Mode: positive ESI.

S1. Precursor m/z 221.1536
Big peaks (above 33% of base peak)	221.1535 [precursor]
Mid-size peaks (8-33%)	165.0548,179.1069 [C11H15O2+]
Small peaks (below 8%)	99.0805,119.0494,133.0650 [C9H9O+],135.0804 [C9H11O+],137.0599 [C8H9O2+],147.0806 [C10H11O+],149.0599,149.0965 [C10H13O+],151.0755 [C9H11O2+],161.0964 [C11H13O+],163.1116,165.0913 [C10H13O2+],175.1117 [C12H15O+],193.1227 [C12H17O2+],203.1069,203.1434 [C14H19O+]
Result: Likely formula C14H20O2 ([M+H]+, ion C14H21O2+). Confidence 0.73. tR 11.3 min.

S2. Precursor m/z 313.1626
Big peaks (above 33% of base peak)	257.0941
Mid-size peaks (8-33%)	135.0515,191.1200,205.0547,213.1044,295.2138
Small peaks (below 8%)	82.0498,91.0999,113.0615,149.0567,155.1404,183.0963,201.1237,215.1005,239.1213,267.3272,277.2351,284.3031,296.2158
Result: Best ion formula, uncertain: C14H26NaO6+. A better scan would help confirm this. Some main peaks are unassigned, so the spectrum may be mixed. tR 11.4 min.

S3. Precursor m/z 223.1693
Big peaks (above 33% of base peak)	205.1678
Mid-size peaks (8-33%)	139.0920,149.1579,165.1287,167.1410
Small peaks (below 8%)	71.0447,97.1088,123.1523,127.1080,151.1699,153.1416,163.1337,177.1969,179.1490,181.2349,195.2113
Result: Best ion formula, uncertain: C14H23O2+. A better scan would help confirm this. Some main peaks are unassigned, so the spectrum may be mixed. tR 11.9 min.

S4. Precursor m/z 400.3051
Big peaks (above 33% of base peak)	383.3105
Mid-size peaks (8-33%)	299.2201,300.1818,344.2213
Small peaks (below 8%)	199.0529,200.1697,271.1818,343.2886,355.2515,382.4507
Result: Best ion formula, uncertain: C22H42NO5+. Some main peaks are unassigned, so the spectrum may be mixed. tR 11.8 min.

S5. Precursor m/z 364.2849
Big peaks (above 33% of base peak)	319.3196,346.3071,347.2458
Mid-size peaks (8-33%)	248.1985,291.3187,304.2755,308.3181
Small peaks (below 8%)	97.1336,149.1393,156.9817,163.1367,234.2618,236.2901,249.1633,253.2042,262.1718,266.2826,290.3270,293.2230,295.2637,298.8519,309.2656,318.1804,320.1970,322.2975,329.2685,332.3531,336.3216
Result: Best ion formula, uncertain: C22H38NO3+. Some main peaks are unassigned, so the spectrum may be mixed. tR 11.7 min.

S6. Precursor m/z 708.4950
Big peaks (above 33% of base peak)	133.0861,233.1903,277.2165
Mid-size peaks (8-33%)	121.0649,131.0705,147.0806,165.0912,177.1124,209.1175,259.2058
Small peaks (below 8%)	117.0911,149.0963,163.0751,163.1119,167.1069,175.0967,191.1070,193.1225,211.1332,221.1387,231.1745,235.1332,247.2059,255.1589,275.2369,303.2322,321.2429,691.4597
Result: Ranked ion formulas (unconfirmed): C40H71NO7P+ 0.59. If right, neutral C40H70NO7P, [M+H]+. Assuming C40H71NO7P+: assigned ions: 321.2429 C20H33O3+, 277.2165 C18H29O2+, 259.2058 C18H27O+, 233.1903 C16H25O+, 209.1175 C12H17O3+, 191.1070 C12H15O2+, 175.0967 C8H15O4+, 167.1069 C10H15O2+, 165.0912 C10H13O2+, 149.0963 C10H13O+, 147.0806 C10H11O+, 131.0705 C6H11O3+, 121.0649 C8H9O+. tR 11.5 min.

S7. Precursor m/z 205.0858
Big peaks (above 33% of base peak)	135.0806 [C9H11O+],177.0913 [C11H13O2+],177.1276,205.0868 [precursor]
Mid-size peaks (8-33%)	107.0490 [C7H7O+],121.1012 [C9H13+],135.1168,149.0600 [C9H9O2+],149.0962 [C10H13O+],149.1325,159.0806 [C11H11O+],163.1119,163.1481,187.1120
Small peaks (below 8%)	107.0854 [C8H11+],109.1010,123.1167,177.0563
Result: Best ion formula, uncertain: C12H13O3+. Confidence 0.71. tR 11.7 min.

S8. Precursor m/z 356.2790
Big peaks (above 33% of base peak)	227.1271 [C12H19O4+],339.2558
Mid-size peaks (8-33%)	338.3762
Small peaks (below 8%)	212.2161,233.1673,234.2272,268.1418,282.2957,288.1884,299.1085,300.1548,310.2478,311.2855,315.7205,320.2664,321.3323
Result: Likely formula C20H34O4 ([M+NH4]+, ion C20H38NO4+). A better scan would help confirm this. Confidence 0.77. tR 11.7 min.
Possible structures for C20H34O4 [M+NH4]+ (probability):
  0.37 CC(C)(C)CC(C)(C)c1ccc(OCCOCCOCCO)cc1
  0.04 2-[2-(2-octoxyethoxy)ethoxy]ethoxybenzene, CCCCCCCCOCCOCCOCCOc1ccccc1
  0.59 not listed

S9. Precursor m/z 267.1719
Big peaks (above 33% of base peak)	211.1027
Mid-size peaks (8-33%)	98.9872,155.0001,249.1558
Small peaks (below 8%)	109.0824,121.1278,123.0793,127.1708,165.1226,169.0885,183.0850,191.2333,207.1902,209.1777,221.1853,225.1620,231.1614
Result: Best ion formula, uncertain: C12H28O4P+. Some main peaks are unassigned, so the spectrum may be mixed. tR 11.4 min.

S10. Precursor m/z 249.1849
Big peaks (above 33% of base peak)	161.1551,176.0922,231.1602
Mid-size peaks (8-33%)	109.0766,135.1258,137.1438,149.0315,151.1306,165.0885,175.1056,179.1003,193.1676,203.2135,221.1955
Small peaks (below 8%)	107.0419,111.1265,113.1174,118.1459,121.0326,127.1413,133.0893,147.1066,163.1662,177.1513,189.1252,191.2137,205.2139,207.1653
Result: Ion formula C16H25O2+; adduct and structure open. A better scan would help confirm this. Some main peaks are unassigned, so the spectrum may be mixed. tR 11.9 min.

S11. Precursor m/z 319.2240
Big peaks (above 33% of base peak)	221.1512 [C12H22NaO2+],249.1460 [C13H22NaO3+],319.2244 [precursor]
Small peaks (below 8%)	95.0853,109.1012,121.1012,123.1167,135.0806,137.1327,149.0598,149.0960,151.0728,151.1480,165.0912,167.0677,177.0910,179.0679 [C8H12NaO3+],191.1070,197.1538,261.1852,291.2296 [C17H32NaO2+],301.2161
Result: Best ion formula, uncertain: C18H32NaO3+. A better scan would help confirm this. Confidence 0.70. tR 11.4 min.

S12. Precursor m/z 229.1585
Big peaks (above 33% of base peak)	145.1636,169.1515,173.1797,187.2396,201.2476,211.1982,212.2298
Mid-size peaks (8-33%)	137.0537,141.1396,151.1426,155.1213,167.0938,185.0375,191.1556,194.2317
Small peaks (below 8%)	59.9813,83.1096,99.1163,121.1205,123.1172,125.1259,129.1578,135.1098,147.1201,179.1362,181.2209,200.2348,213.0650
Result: Ion formula C16H21O+; adduct and structure open. A better scan would help confirm this. Some main peaks are unassigned, so the spectrum may be mixed. tR 12.2 min.

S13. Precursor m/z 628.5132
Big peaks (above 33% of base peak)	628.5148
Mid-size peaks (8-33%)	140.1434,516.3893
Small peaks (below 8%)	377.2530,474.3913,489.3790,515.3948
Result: Ranked ion formulas (unconfirmed): C36H70NO7+ 0.81. Assuming C36H70NO7+: fragment formulas: 516.3893 C28H54NO7+, 515.3948 C29H55O7+, 489.3790 C27H53O7+, 377.2530 C19H37O7+, 140.1434 C9H18N+. tR 12.1 min.

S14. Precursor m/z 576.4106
Big peaks (above 33% of base peak)	133.0861 [C6H13O3+],165.0912 [C10H13O2+],233.1903 [C16H25O+],277.2165 [C18H29O2+]
Mid-size peaks (8-33%)	121.0649 [C8H9O+],147.0806 [C10H11O+],177.1124 [C8H17O4+],209.1174 [C12H17O3+],321.2429,447.2598 [C22H39O9+],559.3849 [C30H55O9+]
Small peaks (below 8%)	131.0704 [C6H11O3+],149.0963 [C10H13O+],163.1121,167.1066,175.0966,191.1070 [C12H15O2+],193.1225,211.1331,221.1390 [C10H21O5+],235.1329,259.2058 [C18H27O+],265.1643,275.2378,303.2314,315.1807,359.2066,403.2345
Result: Tentatively Anapoe-X-114, CC(C)(C)CC(C)(C)c1ccc(OCCOCCOCCOCCOCCOCCOCCOCCO)cc1 (C30H54O9, [M+NH4]+). Confidence 0.61. tR 11.9 min.
Possible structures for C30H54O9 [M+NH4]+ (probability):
  0.61 Anapoe-X-114, CC(C)(C)CC(C)(C)c1ccc(OCCOCCOCCOCCOCCOCCOCCOCCO)cc1
  0.39 not listed

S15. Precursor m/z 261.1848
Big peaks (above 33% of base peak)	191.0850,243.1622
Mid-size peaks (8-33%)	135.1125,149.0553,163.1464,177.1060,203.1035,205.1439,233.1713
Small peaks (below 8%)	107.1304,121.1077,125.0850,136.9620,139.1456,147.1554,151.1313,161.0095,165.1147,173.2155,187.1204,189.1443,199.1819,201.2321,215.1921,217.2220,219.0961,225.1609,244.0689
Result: Ion formula C17H25O2+; adduct and structure open. A better scan would help confirm this. Some main peaks are unassigned, so the spectrum may be mixed. tR 12.2 min.

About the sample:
Source: Homo sapiens
Mass spectrometer: LTQ Orbitrap Velos
Preparation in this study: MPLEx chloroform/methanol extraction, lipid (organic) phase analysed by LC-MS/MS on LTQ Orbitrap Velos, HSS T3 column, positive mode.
Time: 48 h
Treatment: mock infection
Method: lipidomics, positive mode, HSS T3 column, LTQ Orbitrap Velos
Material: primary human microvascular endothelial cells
Extract: MPLEx chloroform phase (lipids)
Title: Primary human microvascular endothelial cells lipidome response to an icMERS (GNPS)
